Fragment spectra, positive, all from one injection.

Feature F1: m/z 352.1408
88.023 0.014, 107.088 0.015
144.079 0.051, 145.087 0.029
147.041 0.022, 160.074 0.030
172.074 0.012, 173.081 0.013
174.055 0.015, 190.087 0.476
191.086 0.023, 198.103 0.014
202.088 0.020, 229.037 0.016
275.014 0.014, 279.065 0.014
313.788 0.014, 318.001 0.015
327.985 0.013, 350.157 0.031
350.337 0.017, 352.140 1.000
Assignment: Ion C17H22NO7+, likely [M+H]+ of C17H21NO7; structure open. This scan alone may not settle the call. Estimated probability 0.89. RT = 1.5 min.
Possible structures for C17H21NO7 [M+H]+ (probability): Cn1c(=O)cc(COC2OC(CO)C(O)C(O)C2O)c2ccccc21 (in silico), p=0.07; Cn1c(COC2OC(CO)C(O)C(O)C2O)cc(=O)c2ccccc21 (in silico), p=0.06; none of these, p=0.87

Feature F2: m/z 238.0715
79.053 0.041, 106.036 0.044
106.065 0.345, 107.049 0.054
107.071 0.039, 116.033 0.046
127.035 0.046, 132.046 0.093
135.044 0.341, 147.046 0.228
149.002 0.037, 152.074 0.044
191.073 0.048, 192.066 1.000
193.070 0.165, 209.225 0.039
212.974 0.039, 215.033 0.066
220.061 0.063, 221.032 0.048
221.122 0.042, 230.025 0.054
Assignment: Ion C11H12NO5+, likely [M+H]+ of C11H11NO5; structure open. This scan alone may not settle the call. Estimated probability 0.77. RT = 1.6 min

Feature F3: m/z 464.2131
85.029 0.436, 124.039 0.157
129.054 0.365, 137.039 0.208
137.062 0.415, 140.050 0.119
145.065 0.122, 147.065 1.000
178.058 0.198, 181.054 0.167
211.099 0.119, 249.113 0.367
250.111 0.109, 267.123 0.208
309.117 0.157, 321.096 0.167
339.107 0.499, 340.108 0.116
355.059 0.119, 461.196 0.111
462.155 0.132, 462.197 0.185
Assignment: Ion C20H34NO11+, likely [M+NH4]+ of C20H30O11; structure open. Estimated probability 0.71. RT = 1.8 min.
Possible structures for C20H30O11 [M+NH4]+ (probability): COc1cc(C)ccc1OC1OC(COC2OC(C)C(O)C(O)C2O)C(O)C(O)C1O, p=0.14; crosatoside B, CC1OC(OC2C(OCCc3ccc(O)cc3)OC(CO)C(O)C2O)C(O)C(O)C1O, p=0.07; CC1OC(OCC2OC(OCC(O)c3ccccc3)C(O)C(O)C2O)C(O)C(O)C1O, p=0.04; none of these, p=0.75

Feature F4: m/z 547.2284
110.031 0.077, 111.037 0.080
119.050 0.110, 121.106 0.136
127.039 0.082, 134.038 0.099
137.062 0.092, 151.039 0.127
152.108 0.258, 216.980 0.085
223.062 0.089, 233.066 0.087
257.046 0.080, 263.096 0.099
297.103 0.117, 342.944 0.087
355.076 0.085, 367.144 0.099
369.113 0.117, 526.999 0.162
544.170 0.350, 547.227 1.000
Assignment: By mass alone: 152.108 C9H14NO+. RT = 1.9 min

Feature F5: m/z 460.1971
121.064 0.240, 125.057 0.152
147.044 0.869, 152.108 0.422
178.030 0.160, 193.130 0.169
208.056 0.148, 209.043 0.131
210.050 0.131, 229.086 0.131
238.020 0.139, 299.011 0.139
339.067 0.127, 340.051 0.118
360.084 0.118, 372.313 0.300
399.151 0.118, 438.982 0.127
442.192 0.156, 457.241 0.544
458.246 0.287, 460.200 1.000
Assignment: Ion formula probably C24H30NO8+. This scan alone may not settle the call. RT = 2.2 min

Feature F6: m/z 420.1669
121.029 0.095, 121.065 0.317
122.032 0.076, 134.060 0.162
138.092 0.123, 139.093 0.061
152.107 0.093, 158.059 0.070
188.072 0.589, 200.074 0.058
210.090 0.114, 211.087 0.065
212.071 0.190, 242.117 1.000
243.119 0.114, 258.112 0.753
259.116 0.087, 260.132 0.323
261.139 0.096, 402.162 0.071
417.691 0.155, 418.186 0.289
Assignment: Ion C21H26NO8+, likely [M+H]+ of C21H25NO8; structure open. This scan alone may not settle the call. Estimated probability 0.82. RT = 2.2 min.
Possible structures for C21H25NO8 [M+H]+ (probability): O=C(NCCc1ccc(O)cc1)c1ccccc1OC1OC(CO)C(O)C(O)C1O (in silico), p=0.11; O=C(NCCc1ccc(OC2OC(CO)C(O)C(O)C2O)cc1)c1ccc(O)cc1 (in silico), p=0.03; none of these, p=0.86

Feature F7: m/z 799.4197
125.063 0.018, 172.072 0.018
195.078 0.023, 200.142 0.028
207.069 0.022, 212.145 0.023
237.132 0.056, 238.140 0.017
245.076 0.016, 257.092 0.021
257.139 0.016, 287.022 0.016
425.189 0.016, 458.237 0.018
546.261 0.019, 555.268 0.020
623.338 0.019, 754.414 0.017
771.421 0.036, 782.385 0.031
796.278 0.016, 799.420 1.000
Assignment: Mass differences fit CO to 771.421. RT = 2.3 min

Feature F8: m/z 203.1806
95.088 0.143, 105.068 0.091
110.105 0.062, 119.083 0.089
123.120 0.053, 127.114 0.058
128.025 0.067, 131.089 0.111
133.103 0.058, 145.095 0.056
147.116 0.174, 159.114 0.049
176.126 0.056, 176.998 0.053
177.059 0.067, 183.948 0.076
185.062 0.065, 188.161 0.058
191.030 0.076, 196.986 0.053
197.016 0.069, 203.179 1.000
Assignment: Ion formula probably C15H23+. This scan alone may not settle the call. RT = 2.4 min

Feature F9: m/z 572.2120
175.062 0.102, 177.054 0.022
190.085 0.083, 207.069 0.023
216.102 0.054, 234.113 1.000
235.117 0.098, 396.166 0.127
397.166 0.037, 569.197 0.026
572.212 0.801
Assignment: Ion formula probably C29H34NO11+. Estimated probability 0.71. RT = 2.5 min

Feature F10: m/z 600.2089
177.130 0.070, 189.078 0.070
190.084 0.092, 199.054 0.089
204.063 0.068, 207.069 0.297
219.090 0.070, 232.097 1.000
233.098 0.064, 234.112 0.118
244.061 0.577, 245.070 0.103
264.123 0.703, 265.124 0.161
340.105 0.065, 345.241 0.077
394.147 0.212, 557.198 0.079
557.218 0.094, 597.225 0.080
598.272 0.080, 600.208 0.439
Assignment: Ranked ion formulas (unconfirmed): C31H38NO7S2+ (89% of fragment height). RT = 2.6 min

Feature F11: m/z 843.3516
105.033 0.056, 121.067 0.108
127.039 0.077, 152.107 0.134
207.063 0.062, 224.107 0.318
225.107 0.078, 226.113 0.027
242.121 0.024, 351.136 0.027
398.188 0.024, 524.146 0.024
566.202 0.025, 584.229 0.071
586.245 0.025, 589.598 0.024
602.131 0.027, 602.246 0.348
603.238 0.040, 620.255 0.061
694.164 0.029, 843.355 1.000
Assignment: Ion formula probably C42H55N2O16+. Another ion of the same compound would help confirm this. Estimated probability 0.62. RT = 2.7 min

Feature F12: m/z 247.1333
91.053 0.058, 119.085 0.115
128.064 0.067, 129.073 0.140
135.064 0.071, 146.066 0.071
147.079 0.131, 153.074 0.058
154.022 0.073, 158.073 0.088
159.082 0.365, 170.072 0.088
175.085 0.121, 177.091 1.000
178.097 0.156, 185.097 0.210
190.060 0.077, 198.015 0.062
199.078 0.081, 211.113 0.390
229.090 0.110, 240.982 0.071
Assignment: Ion C15H19O3+, likely [M+H]+ of C15H18O3; structure open. Estimated probability 0.89. RT = 2.8 min.
Possible structures for C15H18O3 [M+H]+ (probability): Aromaticin, C=C1C(=O)OC2CC(C)C3C=CC(=O)C3(C)CC12, p=0.10; (4-methyl-2-prop-1-enyl-1,3-dioxan-4-yl)-phenylmethanone, CC=CC1OCCC(C)(C(=O)c2ccccc2)O1, p=0.08; none of these, p=0.82

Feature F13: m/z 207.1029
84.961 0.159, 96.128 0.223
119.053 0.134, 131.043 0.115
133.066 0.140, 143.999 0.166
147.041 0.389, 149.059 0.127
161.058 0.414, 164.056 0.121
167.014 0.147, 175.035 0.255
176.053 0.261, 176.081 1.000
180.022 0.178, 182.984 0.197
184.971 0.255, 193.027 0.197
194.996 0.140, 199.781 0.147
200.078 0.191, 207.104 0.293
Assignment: Ion formula C12H15O3+; adduct and structure open. This scan alone may not settle the call. Some main peaks are unassigned, so the spectrum may be mixed. RT = 3.0 min

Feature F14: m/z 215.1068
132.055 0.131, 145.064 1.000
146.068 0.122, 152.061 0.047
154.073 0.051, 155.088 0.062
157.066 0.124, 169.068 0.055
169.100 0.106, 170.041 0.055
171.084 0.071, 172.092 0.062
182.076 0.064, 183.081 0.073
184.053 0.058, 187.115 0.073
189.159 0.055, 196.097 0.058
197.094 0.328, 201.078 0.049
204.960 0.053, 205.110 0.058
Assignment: Ion C14H15O2+, likely [M+H]+ of C14H14O2; structure open. Estimated probability 0.83. RT = 3.1 min

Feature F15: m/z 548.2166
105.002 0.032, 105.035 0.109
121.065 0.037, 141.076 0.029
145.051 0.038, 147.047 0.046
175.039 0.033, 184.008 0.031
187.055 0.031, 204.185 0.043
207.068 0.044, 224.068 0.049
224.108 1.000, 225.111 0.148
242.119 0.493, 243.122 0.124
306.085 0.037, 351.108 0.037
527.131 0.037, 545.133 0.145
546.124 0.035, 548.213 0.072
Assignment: Ion formula probably C27H34NO11+. This scan alone may not settle the call. Estimated probability 0.64. RT = 3.1 min

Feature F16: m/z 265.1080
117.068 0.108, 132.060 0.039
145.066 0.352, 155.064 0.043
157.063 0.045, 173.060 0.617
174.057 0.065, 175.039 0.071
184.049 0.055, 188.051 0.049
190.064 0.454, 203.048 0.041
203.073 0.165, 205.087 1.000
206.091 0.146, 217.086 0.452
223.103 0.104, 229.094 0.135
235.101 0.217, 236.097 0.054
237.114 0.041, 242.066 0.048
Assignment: Ion formula probably C14H17O5+. This scan alone may not settle the call. Estimated probability 0.82. RT = 3.5 min

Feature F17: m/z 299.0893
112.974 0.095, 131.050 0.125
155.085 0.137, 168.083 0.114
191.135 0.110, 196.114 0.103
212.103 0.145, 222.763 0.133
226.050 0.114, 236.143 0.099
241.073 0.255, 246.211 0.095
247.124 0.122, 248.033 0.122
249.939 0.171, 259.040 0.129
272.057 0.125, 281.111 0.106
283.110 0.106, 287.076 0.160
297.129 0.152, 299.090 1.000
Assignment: Ion formula probably C15H16NaO5+. Another ion of the same compound would help confirm this. Some main peaks are unassigned, so the spectrum may be mixed. RT = 4.4 min

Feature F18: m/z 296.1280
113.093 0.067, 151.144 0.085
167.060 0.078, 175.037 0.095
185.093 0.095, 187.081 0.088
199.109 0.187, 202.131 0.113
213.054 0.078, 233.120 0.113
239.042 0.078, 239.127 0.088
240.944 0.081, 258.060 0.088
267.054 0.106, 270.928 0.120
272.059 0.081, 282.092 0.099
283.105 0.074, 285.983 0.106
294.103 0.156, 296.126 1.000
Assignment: Ion formula probably C16H19NNaO3+. Another ion of the same compound would help confirm this. RT = 4.4 min

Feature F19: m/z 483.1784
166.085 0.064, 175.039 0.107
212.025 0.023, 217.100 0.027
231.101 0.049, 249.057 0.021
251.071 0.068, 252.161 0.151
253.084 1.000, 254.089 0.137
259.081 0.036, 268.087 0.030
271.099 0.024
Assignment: Ion formula probably C28H28NaO6+. Estimated probability 0.63. RT = 4.8 min

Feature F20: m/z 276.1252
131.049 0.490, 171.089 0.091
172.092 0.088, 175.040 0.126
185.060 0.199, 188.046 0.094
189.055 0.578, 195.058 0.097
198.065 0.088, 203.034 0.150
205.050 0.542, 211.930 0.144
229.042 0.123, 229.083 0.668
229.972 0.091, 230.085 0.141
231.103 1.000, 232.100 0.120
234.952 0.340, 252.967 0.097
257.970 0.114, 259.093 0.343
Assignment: Ion formula probably C15H18NO4+. This scan alone may not settle the call. Estimated probability 0.80. RT = 4.9 min

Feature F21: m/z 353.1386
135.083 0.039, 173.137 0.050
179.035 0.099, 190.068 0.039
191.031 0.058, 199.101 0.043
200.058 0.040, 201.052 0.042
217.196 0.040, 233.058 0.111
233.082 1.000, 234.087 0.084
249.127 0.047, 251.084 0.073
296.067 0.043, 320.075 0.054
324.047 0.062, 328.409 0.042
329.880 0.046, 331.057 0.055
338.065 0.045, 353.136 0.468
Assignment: Ion C21H21O5+, likely [M+H]+ of C21H20O5; structure open. Estimated probability 0.83. RT = 5.1 min

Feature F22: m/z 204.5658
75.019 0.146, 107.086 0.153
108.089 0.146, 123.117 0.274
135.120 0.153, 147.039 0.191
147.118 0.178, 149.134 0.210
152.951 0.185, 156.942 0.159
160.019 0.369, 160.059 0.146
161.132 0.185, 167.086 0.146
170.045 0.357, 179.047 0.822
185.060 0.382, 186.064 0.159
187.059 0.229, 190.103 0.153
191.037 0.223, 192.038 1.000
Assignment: No confident match or formula. RT = 5.5 min

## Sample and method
Organism: Citrus sinensis
Acquired on: maXis 4G
Preparation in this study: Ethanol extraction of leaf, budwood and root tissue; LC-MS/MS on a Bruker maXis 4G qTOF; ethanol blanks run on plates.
Sample metadata: material: Roots; extract: ethanol; genotype: rootstock Sour Orange; health: Sick; setting: orchard grove; strain: Parson Brown scion; disease rating: 4
Title: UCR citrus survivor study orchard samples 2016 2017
